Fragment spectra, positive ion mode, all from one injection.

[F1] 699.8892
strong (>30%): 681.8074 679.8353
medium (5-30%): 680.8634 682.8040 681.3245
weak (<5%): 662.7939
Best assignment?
Reads as inorganic or metal-containing ion. Retention 296 s.

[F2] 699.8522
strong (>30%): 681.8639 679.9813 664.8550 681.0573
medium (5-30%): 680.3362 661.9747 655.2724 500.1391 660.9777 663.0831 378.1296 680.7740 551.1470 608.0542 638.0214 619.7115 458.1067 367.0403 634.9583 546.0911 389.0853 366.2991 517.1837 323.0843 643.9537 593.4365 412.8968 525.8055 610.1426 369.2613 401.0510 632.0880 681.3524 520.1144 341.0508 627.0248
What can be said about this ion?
Reads as inorganic or metal-containing ion. This scan alone may not settle the call. Retention 303 s.

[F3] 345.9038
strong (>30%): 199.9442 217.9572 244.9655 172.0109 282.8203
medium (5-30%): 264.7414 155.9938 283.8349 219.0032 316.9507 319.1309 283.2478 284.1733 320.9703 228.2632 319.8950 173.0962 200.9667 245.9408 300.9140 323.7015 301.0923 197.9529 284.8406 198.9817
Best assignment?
Reads as inorganic or metal-containing ion. Retention 1099 s.

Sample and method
Source: Fungi
MS platform: amaZon X
Preparation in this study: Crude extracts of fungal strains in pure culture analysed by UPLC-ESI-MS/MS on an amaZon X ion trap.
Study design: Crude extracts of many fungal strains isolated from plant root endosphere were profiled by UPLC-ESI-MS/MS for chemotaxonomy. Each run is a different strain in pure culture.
This injection: method: UPLC-ESI-MS/MS, amaZon X; setting: root endosphere isolate; material: crude extract of pure fungal culture
Dataset: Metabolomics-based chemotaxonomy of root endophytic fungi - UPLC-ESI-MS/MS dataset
